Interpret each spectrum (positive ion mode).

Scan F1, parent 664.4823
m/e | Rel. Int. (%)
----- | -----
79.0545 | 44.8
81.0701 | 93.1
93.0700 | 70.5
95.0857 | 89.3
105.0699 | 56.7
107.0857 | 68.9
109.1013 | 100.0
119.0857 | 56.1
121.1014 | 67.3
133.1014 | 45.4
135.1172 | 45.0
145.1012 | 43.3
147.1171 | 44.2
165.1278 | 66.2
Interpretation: Low-mass fragments fit 165.1278 C11H17O+, 147.1171 C11H15+, 145.1012 C11H13+, 135.1172 C10H15+, 133.1014 C10H13+, 119.0857 C9H11+, 109.1013 C8H13+, 107.0857 C8H11+, 105.0699 C8H9+, 95.0857 C7H11+, 93.0700 C7H9+, 81.0701 C6H9+, 79.0545 C6H7+. Formula candidates: C38H66NO8+ 0.18; C35H70NO8S+ 0.16. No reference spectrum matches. tR 352 s.

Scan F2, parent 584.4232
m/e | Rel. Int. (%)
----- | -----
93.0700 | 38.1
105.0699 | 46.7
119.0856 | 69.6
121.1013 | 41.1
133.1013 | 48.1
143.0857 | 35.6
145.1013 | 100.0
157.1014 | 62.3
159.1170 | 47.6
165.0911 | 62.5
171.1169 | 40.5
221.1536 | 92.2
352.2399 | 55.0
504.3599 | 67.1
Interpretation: Low-mass fragments fit 171.1169 C13H15+, 159.1170 C12H15+, 157.1014 C12H13+, 145.1013 C11H13+, 143.0857 C11H11+, 133.1013 C10H13+, 119.0856 C9H11+, 105.0699 C8H9+, 93.0700 C7H9+. Formula: undetermined. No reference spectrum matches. tR 353 s.

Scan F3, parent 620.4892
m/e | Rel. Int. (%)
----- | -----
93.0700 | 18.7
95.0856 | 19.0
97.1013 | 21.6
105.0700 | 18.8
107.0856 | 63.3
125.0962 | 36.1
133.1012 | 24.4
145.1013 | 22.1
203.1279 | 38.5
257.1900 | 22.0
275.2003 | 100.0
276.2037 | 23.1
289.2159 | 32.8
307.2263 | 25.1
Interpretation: Best ion formula, uncertain: C37H66NO6+. (p = 0.56). tR 354 s.
Fragment ions: 93.0700: C7H9+; 95.0856: C7H11+; 97.1013: C7H13+; 105.0700: C8H9+; 107.0856: C8H11+; 125.0962: C8H13O+; 133.1012: C10H13+; 145.1013: C11H13+; 203.1279: C10H19O4+; 257.1900: C18H25O+; 275.2003: C18H27O2+; 289.2159: C19H29O2+; 307.2263: C19H31O3+

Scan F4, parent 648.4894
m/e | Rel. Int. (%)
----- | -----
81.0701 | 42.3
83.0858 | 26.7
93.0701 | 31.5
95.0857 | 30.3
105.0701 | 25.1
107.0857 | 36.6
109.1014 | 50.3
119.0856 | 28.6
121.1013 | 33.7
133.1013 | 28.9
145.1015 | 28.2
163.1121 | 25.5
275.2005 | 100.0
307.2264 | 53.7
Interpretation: Low-mass fragments fit 145.1015 C11H13+, 133.1013 C10H13+, 119.0856 C9H11+, 109.1014 C8H13+, 107.0857 C8H11+, 105.0701 C8H9+, 95.0857 C7H11+, 93.0701 C7H9+, 83.0858 C6H11+, 81.0701 C6H9+. Formula: undetermined. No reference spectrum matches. tR 355 s.

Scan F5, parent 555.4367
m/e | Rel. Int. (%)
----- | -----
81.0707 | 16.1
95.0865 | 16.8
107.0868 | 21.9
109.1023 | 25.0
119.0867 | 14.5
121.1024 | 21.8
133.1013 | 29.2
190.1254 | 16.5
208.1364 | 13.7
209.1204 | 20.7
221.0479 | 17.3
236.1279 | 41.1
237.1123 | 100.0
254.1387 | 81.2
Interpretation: Best ion formula, uncertain: C31H59N2O6+. Another ion of the same compound would help confirm this. (p = 0.59). tR 361 s.
Fragment ions: 81.0707: C6H9+; 95.0865: C7H11+; 133.1013: C10H13+; 209.1204: C15H15N+•; 236.1279: C13H18NO3+; 237.1123: C13H17O4+; 254.1387: C13H20NO4+

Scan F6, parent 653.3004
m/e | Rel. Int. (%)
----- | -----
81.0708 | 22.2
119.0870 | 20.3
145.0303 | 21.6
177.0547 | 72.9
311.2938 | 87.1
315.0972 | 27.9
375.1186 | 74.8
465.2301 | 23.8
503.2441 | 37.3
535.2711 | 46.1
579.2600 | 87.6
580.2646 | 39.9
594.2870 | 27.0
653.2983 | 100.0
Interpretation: Best ion formula, uncertain: C37H41N4O7+. A better scan would help confirm this. (p = 0.67). tR 362 s.
Possible structures for C37H40N4O7 [M+H]+ (probability): C=Cc1c2[nH]c(c1C)C=C1N=C(C(=C(O)C(=O)OC)C3=NC(=CC4=NC(=C2)C(C)=C4CC)C(C)=C3C(=O)OC)C(CCC(=O)OC)C1C 0.12; C=CC1=C(C)C2=NC1=CC1=NC(=C(CC)C1=CO)C=C1N=C(C(CC(=O)OC)=C3NC(=C2)C(C)C3CCC(=O)OC)C(C(=O)OC)=C1C 0.03; none of these 0.85
Fragment ions: 81.0708: C6H9+; 177.0547: C10H9O3+; 315.0972: C16H15N2O5+; 375.1186: C18H19N2O7+; 579.2600: C34H35N4O5+ (loss of C3H6O2); 653.2983: precursor

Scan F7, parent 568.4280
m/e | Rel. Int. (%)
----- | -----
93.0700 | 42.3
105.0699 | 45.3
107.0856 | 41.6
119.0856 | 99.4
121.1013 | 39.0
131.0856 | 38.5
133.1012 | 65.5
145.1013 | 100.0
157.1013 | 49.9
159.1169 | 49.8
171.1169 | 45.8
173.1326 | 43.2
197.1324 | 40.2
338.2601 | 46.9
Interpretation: Low-mass fragments fit 173.1326 C13H17+, 171.1169 C13H15+, 159.1169 C12H15+, 157.1013 C12H13+, 145.1013 C11H13+, 133.1012 C10H13+, 131.0856 C10H11+, 119.0856 C9H11+, 107.0856 C8H11+, 105.0699 C8H9+, 93.0700 C7H9+. Formula candidates: C36H59NO2P+ 0.11. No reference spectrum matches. tR 365 s.

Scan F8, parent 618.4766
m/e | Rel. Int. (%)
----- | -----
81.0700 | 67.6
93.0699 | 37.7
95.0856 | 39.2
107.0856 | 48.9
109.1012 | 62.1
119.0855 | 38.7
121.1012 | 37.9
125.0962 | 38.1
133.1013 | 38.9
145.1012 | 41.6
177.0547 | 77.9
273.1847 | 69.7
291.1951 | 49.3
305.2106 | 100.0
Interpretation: Low-mass fragments fit 145.1012 C11H13+, 133.1013 C10H13+, 119.0855 C9H11+, 109.1012 C8H13+, 107.0856 C8H11+, 95.0856 C7H11+, 93.0699 C7H9+, 81.0700 C6H9+. Formula candidates: C34H68NO6S+ 0.30. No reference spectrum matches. tR 368 s.

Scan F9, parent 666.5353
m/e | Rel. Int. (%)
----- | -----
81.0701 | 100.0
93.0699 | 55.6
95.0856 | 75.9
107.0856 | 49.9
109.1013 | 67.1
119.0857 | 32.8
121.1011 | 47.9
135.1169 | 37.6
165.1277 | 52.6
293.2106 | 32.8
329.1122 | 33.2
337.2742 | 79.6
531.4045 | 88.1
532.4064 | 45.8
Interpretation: Best ion formula, uncertain: C39H72NO7+. (p = 0.56). tR 369 s.
Fragment ions: 81.0701: C6H9+; 93.0699: C7H9+; 95.0856: C7H11+; 107.0856: C8H11+; 109.1013: C8H13+; 119.0857: C9H11+; 135.1169: C10H15+; 165.1277: C11H17O+; 293.2106: C18H29O3+; 337.2742: C21H37O3+

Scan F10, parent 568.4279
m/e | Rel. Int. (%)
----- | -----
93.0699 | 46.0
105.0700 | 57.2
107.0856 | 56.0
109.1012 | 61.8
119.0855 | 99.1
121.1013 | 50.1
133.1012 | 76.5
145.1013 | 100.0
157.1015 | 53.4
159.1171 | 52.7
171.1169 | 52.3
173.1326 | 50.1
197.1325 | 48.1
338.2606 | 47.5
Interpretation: Low-mass fragments fit 173.1326 C13H17+, 171.1169 C13H15+, 159.1171 C12H15+, 157.1015 C12H13+, 145.1013 C11H13+, 133.1012 C10H13+, 119.0855 C9H11+, 109.1012 C8H13+, 107.0856 C8H11+, 105.0700 C8H9+, 93.0699 C7H9+. Formula candidates: C36H59NO2P+ 0.10. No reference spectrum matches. tR 371 s.

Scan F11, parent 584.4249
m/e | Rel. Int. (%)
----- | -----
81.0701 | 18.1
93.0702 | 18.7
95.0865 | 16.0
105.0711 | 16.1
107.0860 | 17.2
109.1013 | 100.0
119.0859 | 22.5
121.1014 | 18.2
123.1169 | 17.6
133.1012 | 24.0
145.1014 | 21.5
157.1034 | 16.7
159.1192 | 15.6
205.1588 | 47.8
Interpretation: Low-mass fragments fit 145.1014 C11H13+, 133.1012 C10H13+, 123.1169 C9H15+, 119.0859 C9H11+, 109.1013 C8H13+, 107.0860 C8H11+, 95.0865 C7H11+, 93.0702 C7H9+, 81.0701 C6H9+. Formula: undetermined. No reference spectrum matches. tR 374 s.

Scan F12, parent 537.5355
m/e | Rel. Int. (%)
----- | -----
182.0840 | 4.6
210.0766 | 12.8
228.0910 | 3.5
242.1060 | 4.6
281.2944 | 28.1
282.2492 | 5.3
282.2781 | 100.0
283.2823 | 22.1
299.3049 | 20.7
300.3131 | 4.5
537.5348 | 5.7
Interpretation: [M+H]+ of C34H68N2O2; a weak lead is N-[2-(hexadecanoylamino)ethyl]hexadecanamide, CCCCCCCCCCCCCCCC(=O)NCCNC(=O)CCCCCCCCCCCCCCC or something close to it. Likely class: Fatty Acyls. (p = 0.67). tR 375 s.
Possible structures for C34H68N2O2 [M+H]+ (probability): N-[2-(hexadecanoylamino)ethyl]hexadecanamide, CCCCCCCCCCCCCCCC(=O)NCCNC(=O)CCCCCCCCCCCCCCC 0.67; none of these 0.33
Fragment ions: 281.2944: C18H37N2+; 282.2781: C18H36NO+; 299.3049: C18H39N2O+; 537.5348: precursor

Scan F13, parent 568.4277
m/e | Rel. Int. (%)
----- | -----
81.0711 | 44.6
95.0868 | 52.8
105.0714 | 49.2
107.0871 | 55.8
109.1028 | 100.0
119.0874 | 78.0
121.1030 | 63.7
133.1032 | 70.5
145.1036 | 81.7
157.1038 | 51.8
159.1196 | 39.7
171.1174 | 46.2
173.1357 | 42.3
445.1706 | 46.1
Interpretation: Low-mass fragments fit 171.1174 C13H15+. Formula: undetermined. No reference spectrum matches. tR 377 s.

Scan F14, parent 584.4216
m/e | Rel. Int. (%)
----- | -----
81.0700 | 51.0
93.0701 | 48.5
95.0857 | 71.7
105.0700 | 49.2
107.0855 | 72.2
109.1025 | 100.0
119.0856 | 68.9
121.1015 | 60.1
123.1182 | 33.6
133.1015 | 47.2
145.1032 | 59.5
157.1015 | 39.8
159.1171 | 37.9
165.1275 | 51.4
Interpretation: Low-mass fragments fit 159.1171 C12H15+, 157.1015 C12H13+, 133.1015 C10H13+, 119.0856 C9H11+, 107.0855 C8H11+, 105.0700 C8H9+, 95.0857 C7H11+, 93.0701 C7H9+, 81.0700 C6H9+. Formula: undetermined. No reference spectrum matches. tR 380 s.

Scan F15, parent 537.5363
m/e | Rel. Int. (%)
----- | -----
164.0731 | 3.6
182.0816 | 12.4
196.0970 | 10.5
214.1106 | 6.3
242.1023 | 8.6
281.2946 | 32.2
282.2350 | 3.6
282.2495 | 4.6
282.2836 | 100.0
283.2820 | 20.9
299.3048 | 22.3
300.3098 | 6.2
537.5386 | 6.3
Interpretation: Best ion formula, uncertain: C34H69N2O2+. The call may need more than this one scan. Some main peaks are unassigned, so the spectrum may be mixed. tR 380 s.

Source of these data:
Organism or sample type: Zea mays with Bacillus subtilis
Acquired on: Q-Exactive
Preparation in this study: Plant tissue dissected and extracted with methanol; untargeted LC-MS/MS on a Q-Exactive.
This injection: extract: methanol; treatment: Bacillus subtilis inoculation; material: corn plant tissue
Dataset: Corn-Bacillus Interaction V
Keywords: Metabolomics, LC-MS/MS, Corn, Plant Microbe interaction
